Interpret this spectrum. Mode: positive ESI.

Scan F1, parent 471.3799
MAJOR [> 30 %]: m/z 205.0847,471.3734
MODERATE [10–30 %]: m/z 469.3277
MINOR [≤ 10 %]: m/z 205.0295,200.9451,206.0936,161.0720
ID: Candidate ion formulas, none certain: C26H51N2O5+ 0.10. It comes off at 9.0 min.

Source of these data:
Source given for the study: animalia
Mass spectrometer: maXis
Preparation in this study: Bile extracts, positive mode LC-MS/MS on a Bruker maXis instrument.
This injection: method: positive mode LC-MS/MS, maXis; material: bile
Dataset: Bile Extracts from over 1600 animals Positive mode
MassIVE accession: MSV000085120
